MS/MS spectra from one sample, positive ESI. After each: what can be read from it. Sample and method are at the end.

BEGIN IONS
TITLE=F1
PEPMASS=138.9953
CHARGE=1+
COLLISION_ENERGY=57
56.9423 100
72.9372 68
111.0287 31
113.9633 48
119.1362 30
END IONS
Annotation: Likely inorganic or metal-containing ion. RT 2.9 min.

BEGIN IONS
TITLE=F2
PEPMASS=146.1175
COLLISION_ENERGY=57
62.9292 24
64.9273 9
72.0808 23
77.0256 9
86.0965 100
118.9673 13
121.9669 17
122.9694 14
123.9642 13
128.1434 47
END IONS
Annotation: Ion formula C7H16NO2+; adduct and structure open. The spectrum may be mixed. RT 3.0 min.

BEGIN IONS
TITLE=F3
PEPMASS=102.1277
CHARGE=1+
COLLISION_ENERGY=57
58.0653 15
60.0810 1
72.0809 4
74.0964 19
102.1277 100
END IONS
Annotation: [M+H]+ of C6H15N, probably Triethylamine, CCN(CC)CC. Class: Organonitrogen compounds. RT 3.0 min.
Peak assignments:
- 102.1277 C6H16N+ precursor
- 74.0964 C4H12N+ loss of C2H4
- 72.0809 C4H10N+ loss of C2H6
- 58.0653 C3H8N+ loss of C3H8
Candidates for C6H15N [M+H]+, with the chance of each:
- Triethylamine, CCN(CC)CC (77%)
- something else (23%)

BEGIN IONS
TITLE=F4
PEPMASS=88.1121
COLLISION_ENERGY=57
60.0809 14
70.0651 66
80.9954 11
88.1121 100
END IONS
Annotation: Ion C5H14N+, likely [M+H]+ of C5H13N; structure open. The spectrum may be mixed. RT 2.9 min.

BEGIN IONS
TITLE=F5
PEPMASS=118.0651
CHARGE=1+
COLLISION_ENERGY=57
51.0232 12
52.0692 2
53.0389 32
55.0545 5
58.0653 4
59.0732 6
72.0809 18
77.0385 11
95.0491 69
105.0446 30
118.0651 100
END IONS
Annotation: Ion formula C8H8N+; adduct and structure open. RT 2.9 min.

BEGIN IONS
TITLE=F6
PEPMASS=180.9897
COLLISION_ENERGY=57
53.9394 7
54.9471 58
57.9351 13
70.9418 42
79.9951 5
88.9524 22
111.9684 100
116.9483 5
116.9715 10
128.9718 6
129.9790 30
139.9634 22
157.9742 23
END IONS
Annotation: Likely inorganic or metal-containing ion. RT 3.0 min.

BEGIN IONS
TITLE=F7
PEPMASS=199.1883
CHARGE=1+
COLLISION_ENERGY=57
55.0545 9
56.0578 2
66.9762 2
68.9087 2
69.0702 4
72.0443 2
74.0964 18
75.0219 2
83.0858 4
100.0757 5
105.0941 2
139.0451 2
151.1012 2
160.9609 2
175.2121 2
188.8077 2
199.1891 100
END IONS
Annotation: [M+H]+ of C12H23NO; best candidate, uncertain: Azacyclotridecan-2-one, O=C1CCCCCCCCCCCN1. The selected precursor is its M+1 isotope peak. RT 3.0 min.

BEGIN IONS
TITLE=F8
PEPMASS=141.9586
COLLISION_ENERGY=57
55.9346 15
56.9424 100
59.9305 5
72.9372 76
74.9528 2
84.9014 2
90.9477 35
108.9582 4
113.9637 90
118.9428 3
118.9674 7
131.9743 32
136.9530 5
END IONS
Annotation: Likely inorganic or metal-containing ion. RT 3.0 min.

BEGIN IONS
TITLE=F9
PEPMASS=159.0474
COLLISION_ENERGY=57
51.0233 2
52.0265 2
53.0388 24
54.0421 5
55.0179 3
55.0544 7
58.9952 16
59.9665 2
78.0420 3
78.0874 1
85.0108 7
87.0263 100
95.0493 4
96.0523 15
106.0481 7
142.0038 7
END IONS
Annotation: Ion C7H11O2S+, likely [M+H]+ of C7H10O2S; structure open. RT 2.9 min.
Peak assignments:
- 95.0493 C6H7O+ loss of CH4OS
- 87.0263 C4H7S+ loss of C3H4O2
- 85.0108 C4H5S+ loss of C3H6O2
- 58.9952 C2H3S+ loss of C5H8O2
- 55.0544 C4H7+ loss of C3H4O2S
- 53.0388 C4H5+ loss of C3H6O2S
Candidates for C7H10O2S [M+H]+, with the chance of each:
- 2-(thiiran-2-yl)ethyl prop-2-enoate, C=CC(=O)OCCC1CS1 (28%)
- 4-sulfanylidenebutyl prop-2-enoate, C=CC(=O)OCCCC=S (22%)
- thiolan-3-yl prop-2-enoate, C=CC(=O)OC1CCSC1 (13%)
- something else (37%)

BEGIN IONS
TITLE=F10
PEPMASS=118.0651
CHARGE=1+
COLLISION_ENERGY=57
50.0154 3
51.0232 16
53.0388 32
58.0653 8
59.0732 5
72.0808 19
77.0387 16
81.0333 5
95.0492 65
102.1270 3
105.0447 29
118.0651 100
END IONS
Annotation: Ion formula C8H8N+; adduct and structure open. RT 3.0 min.

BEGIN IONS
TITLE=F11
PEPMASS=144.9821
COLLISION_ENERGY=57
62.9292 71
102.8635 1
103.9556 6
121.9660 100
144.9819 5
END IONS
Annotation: Likely inorganic or metal-containing ion. RT 3.0 min.

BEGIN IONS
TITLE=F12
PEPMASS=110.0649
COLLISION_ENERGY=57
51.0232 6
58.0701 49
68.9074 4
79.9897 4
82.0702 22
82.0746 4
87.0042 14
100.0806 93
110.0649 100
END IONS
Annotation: Mass differences fit CO to 82.0702. RT 3.0 min.

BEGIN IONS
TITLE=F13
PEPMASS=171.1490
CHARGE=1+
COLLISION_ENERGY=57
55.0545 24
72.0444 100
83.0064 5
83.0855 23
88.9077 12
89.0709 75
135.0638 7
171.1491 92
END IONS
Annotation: [M+H]+ of C9H18N2O, probably 3-Cyclohexyl-1,1-dimethylurea, CN(C)C(=O)NC1CCCCC1. RT 2.9 min.
Peak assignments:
- 171.1491 C9H19N2O+ precursor
- 89.0709 C3H9N2O+ loss of C6H10
- 83.0855 C6H11+ loss of C3H8N2O
- 72.0444 C3H6NO+ loss of C6H13N
- 55.0545 C4H7+ loss of C5H12N2O
Candidates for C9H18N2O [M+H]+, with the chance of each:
- 3-Cyclohexyl-1,1-dimethylurea, CN(C)C(=O)NC1CCCCC1 (71%)
- something else (29%)

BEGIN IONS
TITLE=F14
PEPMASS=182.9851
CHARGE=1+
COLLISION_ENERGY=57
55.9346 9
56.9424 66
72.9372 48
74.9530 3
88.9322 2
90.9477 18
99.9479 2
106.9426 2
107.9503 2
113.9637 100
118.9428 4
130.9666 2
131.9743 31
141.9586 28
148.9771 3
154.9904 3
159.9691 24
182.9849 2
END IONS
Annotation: Likely inorganic or metal-containing ion. RT 3.0 min.

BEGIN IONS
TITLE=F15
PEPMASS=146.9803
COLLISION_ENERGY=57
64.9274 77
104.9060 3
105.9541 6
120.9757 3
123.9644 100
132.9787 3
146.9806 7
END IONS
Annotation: Likely inorganic or metal-containing ion. RT 2.9 min.

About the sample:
Sample origin: Homo sapiens
Instrument: Thermo Q Exactive HF hybrid Orbitrap
Study design: Human A549 lung cells were infected with the obligate intracellular bacterium Rickettsia parkeri or mock-infected, and analysed by metabolomics and lipidomics after 4 days. The aim was to find host metabolic pathways depleted in infected cells that match pathways predicted to be lost in Rickettsiaceae.
Strain: A549
Time: 4 days
Treatment: mock infection (DMEM only)
Material: A549 cells
Sample metadata: genotype: Human
Data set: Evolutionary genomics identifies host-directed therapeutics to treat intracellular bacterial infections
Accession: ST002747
